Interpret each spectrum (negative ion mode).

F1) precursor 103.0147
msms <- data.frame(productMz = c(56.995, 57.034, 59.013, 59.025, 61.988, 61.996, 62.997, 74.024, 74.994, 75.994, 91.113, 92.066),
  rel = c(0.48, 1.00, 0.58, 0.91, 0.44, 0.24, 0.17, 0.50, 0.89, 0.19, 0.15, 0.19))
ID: Composition C2H3N2O3-; not identified further. Some main peaks are unassigned, so the spectrum may be mixed. The spectrum may be mixed. RT = 26.9 min Collision energy 77.

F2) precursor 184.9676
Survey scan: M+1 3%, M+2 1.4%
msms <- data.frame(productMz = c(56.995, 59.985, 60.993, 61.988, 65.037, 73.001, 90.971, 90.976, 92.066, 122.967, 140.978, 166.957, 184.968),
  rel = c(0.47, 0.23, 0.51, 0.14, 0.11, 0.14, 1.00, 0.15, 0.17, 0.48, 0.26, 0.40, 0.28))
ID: Likely inorganic or metal-containing ion. Confidence 0.80. RT = 26.9 min Collision energy 77.

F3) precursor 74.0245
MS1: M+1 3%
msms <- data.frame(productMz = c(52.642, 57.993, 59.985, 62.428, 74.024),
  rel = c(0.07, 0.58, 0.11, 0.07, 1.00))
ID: [M-H]- of C2H5NO2, probably Acetohydroxamic acid, CC(=O)NO. Confidence 0.80. RT = 26.9 min Collision energy 77.
Candidates for C2H5NO2 [M-H]-, with the chance of each: 80% Acetohydroxamic acid, CC(=O)NO | 20% not listed
Annotated peaks: 57.993: CNO2- loss of CH4 | 74.024: C2H4NO2- precursor

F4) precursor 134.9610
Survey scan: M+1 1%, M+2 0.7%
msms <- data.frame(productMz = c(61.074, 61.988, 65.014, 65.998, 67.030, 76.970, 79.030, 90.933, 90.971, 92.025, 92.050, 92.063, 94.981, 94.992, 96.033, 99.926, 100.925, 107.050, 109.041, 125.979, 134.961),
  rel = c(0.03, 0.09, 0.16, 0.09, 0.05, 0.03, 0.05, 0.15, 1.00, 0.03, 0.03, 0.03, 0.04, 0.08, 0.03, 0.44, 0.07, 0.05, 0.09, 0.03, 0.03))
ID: Mass differences fit CO2 to 90.971. No confident formula. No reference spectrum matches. RT = 27.0 min Collision energy 77.

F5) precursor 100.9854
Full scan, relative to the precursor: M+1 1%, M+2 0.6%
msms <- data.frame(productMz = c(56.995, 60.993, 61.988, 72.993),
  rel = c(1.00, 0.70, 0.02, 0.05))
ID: Mass differences fit CO2 to 56.995. No confident formula. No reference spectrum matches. RT = 27.0 min Collision energy 77.

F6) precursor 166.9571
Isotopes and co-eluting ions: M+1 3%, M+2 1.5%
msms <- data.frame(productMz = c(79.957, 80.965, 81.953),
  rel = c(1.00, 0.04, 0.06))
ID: Likely inorganic or metal-containing ion. Confidence 0.80. RT = 27.4 min Collision energy 77.

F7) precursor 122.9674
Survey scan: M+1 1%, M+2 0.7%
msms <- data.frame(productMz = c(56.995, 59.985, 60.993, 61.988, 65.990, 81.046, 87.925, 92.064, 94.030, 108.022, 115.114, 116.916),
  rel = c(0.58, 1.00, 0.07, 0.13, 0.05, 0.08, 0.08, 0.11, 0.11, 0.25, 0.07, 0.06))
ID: No confident formula. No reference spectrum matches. RT = 27.6 min Collision energy 77.

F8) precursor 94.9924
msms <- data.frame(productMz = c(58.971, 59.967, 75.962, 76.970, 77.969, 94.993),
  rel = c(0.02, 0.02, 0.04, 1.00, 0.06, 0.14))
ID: Likely inorganic or metal-containing ion. Confidence 0.80. The spectrum may be mixed. RT = 27.6 min Collision energy 77.

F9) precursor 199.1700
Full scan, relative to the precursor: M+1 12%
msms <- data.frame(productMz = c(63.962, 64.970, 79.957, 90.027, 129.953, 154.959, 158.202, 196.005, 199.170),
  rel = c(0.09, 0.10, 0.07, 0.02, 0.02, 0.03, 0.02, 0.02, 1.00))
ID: Tentative composition C12H23O2-. RT = 27.6 min Collision energy 77.

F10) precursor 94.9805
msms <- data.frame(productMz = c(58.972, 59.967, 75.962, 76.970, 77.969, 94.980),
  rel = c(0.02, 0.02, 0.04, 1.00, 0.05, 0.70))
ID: Likely inorganic or metal-containing ion. A better scan would help confirm this. Confidence 0.78. RT = 27.7 min Collision energy 77.

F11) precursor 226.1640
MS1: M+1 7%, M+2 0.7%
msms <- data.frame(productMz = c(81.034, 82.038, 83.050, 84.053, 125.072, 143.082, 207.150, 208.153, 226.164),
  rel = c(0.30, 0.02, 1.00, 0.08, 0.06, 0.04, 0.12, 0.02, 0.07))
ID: Ion C12H21N2O2-, likely [M-H]- of C12H22N2O2; structure open. What was isolated is the M+1 isotope of that ion. Confidence 0.91. RT = 27.7 min Collision energy 77.

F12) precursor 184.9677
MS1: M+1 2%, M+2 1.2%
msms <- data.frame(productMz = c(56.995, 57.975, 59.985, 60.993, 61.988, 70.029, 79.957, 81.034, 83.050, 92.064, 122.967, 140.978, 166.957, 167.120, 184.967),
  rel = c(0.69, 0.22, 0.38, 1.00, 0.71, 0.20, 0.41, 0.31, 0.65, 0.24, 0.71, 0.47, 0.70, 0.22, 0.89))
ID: Mass differences fit H2O to 166.957, CO2 to 140.978. No confident formula. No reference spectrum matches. RT = 27.7 min Collision energy 77.

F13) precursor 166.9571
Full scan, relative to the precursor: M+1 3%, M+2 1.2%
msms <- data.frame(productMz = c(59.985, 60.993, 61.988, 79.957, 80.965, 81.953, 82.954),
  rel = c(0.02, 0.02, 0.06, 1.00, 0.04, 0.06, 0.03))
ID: Likely inorganic or metal-containing ion. Confidence 0.80. RT = 28.2 min Collision energy 77.

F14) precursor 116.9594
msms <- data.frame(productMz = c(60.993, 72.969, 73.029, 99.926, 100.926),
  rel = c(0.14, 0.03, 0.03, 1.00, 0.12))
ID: Likely inorganic or metal-containing ion. Confidence 0.80. The spectrum may be mixed. RT = 28.2 min Collision energy 77.

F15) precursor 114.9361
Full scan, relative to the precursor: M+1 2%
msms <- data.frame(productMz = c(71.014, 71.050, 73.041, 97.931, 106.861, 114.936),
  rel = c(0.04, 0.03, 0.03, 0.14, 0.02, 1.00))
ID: No confident formula. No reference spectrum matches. RT = 28.2 min Collision energy 77.

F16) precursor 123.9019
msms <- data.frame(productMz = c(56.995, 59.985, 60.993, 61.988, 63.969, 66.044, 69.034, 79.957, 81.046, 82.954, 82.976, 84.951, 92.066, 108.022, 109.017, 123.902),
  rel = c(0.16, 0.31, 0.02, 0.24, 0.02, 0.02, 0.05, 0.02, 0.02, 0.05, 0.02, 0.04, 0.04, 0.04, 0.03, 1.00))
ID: No confident formula. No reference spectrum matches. The spectrum may be mixed. RT = 28.3 min Collision energy 77.

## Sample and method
Organism listed for the study: Mus musculus
MS platform: Thermo Q Exactive Orbitrap
This injection: material: Feces; chromatography: HILIC; Merck SeQuant ZIC-pHILIC (150 x 2.1mm,5um)
Data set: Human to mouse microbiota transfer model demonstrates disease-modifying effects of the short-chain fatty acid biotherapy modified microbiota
